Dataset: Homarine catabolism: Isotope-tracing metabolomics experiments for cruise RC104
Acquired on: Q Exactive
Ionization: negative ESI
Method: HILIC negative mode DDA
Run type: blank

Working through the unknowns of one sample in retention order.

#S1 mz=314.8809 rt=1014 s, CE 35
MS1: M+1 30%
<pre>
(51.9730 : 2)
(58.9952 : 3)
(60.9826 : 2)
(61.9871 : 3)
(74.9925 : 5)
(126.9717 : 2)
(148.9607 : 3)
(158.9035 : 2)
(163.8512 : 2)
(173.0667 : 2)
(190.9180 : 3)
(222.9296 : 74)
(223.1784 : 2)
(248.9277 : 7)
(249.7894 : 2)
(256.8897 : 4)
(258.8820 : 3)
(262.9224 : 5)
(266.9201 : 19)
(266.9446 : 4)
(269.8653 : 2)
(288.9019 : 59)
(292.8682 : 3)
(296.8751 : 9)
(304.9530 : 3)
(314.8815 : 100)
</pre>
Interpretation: Likely inorganic or metal-containing ion. This scan alone may not settle the call.

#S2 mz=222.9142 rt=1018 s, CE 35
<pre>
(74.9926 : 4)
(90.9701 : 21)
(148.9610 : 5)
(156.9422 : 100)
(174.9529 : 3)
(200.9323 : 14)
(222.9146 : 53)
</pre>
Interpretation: Likely inorganic or metal-containing ion.

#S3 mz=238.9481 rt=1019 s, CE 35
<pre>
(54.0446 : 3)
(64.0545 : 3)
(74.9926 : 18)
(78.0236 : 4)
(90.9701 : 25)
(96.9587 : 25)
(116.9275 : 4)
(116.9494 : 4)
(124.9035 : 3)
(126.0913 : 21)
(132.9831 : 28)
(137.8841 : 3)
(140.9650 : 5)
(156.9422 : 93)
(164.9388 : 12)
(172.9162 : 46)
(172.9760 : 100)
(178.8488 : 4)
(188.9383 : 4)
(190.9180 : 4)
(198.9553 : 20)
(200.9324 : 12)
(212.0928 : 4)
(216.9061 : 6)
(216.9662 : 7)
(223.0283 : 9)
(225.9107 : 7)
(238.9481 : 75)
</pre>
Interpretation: Likely inorganic or metal-containing ion. The spectrum may be mixed.

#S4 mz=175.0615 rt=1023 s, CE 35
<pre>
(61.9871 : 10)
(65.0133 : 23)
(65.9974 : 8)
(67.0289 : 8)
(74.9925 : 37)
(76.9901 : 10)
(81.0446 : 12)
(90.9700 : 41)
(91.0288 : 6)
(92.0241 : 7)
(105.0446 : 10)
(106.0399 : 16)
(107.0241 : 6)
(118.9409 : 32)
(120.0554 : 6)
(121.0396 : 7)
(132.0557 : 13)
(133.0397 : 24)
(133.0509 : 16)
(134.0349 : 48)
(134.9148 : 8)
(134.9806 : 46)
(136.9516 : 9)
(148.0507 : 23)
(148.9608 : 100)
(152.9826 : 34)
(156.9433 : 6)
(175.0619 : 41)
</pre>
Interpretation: Best ion formula, uncertain: C7H11O5-. This scan alone may not settle the call. Some main peaks are unassigned, so the spectrum may be mixed. The spectrum may be mixed.

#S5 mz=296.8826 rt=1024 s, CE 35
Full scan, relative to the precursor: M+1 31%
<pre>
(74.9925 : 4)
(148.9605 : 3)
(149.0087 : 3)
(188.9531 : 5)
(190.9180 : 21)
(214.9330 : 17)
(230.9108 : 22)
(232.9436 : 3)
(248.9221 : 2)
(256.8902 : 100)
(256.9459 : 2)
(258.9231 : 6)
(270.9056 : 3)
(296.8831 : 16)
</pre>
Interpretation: Likely inorganic or metal-containing ion.

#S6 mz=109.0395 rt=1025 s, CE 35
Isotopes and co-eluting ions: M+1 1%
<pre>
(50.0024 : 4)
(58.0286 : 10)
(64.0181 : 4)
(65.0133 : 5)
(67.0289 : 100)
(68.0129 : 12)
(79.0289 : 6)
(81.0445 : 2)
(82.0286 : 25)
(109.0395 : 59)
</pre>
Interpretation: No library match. Formula: undetermined. Mass differences fit HCN to 82.0286, C2H2O to 67.0289.

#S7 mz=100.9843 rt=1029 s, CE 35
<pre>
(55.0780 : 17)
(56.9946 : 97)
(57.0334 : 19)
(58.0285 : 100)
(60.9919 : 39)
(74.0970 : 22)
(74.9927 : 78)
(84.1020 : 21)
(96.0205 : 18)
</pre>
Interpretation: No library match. Formula: undetermined. Mass differences fit CO2 to 56.9946.

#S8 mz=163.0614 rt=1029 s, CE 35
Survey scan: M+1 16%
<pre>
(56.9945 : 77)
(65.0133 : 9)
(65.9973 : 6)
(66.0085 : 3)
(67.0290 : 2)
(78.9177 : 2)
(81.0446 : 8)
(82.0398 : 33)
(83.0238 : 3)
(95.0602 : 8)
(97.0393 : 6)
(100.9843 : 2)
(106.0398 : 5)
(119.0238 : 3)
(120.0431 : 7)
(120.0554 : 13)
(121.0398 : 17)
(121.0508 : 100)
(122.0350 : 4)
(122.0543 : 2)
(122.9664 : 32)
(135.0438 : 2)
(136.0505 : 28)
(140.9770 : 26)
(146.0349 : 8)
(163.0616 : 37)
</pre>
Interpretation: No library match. Formula: undetermined. Mass differences fit HCN to 136.0505, C2H2O to 121.0508, HNCO to 120.0554. Small ions: 121.0508 C4H9O4-.

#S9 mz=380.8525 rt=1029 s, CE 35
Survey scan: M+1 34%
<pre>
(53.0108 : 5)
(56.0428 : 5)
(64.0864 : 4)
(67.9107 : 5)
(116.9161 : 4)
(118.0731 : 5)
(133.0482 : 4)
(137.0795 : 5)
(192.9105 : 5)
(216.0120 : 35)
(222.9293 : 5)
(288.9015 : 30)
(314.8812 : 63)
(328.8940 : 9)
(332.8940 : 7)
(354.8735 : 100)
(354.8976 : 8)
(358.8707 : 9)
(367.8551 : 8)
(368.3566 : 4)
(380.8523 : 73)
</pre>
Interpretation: Likely inorganic or metal-containing ion.

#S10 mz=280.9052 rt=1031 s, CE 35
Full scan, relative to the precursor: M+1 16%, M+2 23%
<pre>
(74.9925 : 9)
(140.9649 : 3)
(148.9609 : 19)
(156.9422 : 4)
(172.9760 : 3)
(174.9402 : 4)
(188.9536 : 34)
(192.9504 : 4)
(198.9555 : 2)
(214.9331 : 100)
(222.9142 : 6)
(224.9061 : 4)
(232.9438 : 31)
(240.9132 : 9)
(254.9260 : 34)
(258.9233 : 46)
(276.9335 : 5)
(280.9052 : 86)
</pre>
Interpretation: Likely inorganic or metal-containing ion.

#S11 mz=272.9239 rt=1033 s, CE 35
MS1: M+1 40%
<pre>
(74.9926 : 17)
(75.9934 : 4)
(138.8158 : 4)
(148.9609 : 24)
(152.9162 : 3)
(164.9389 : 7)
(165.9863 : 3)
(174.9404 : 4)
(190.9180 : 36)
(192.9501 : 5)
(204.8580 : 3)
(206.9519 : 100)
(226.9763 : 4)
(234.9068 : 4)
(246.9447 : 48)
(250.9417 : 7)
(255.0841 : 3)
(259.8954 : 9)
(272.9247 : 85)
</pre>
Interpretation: Likely inorganic or metal-containing ion.

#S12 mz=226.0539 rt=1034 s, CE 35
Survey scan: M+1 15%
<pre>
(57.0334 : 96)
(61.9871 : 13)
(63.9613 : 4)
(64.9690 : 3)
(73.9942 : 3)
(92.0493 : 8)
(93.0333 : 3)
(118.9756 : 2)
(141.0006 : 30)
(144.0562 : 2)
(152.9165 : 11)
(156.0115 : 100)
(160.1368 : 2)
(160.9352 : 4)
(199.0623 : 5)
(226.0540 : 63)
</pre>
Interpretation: Best ion formula, uncertain: C10H12NO3S-. This spectrum alone may not be enough to confirm it.

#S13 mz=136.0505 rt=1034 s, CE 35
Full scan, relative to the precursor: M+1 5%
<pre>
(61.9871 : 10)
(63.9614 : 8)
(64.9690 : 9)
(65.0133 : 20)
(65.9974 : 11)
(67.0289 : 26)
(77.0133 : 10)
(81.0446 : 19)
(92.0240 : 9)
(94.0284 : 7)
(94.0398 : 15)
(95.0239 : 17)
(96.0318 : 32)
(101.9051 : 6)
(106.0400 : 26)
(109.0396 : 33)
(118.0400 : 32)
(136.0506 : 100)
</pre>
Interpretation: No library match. Formula: undetermined. Mass differences fit H2O to 118.0400, HCN to 109.0396, CH2O to 106.0400, C2H2O to 94.0398.

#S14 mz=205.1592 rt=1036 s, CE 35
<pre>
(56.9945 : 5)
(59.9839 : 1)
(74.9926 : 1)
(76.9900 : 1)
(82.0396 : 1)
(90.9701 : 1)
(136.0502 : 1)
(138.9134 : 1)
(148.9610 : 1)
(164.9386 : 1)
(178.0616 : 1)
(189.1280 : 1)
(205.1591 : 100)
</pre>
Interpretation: Best ion formula, uncertain: C14H21O-. This scan alone may not settle the call.

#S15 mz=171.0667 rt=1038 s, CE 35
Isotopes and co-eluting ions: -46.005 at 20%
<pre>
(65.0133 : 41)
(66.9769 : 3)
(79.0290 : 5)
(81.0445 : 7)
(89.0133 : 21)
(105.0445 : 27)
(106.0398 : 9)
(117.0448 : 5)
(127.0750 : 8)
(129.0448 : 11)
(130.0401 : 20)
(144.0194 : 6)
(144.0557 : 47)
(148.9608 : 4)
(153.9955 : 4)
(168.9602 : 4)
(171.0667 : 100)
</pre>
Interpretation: Best ion formula, uncertain: C9H7N4-. This spectrum alone may not be enough to confirm it.

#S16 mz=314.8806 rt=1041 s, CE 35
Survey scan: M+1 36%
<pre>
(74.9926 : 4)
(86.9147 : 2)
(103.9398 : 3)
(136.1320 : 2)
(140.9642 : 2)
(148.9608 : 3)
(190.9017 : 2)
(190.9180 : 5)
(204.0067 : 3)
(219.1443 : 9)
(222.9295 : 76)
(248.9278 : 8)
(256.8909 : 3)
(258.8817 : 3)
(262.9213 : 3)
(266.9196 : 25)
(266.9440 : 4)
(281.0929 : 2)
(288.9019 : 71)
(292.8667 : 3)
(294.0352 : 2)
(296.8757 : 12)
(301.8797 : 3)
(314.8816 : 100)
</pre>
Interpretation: Likely inorganic or metal-containing ion. This scan alone may not settle the call.

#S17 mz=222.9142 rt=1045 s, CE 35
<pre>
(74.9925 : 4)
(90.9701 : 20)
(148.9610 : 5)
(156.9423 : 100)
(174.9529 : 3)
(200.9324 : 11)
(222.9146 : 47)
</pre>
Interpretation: Likely inorganic or metal-containing ion.

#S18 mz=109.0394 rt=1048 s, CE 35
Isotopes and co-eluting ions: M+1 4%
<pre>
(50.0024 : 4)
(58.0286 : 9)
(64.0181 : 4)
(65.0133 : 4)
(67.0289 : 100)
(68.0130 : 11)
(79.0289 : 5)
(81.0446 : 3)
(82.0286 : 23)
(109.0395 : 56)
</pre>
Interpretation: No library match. Formula: undetermined. Mass differences fit HCN to 82.0286, C2H2O to 67.0289.

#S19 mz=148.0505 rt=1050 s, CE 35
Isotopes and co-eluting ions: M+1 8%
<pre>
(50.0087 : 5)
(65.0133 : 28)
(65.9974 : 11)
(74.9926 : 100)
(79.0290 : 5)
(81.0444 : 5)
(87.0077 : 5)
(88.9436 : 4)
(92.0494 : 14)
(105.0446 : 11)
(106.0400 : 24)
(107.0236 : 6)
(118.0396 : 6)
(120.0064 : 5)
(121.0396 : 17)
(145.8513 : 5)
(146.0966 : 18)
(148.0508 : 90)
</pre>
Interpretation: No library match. Formula: undetermined. Mass differences fit HCN to 121.0396, C2H2O to 106.0400, HNCO to 105.0446.
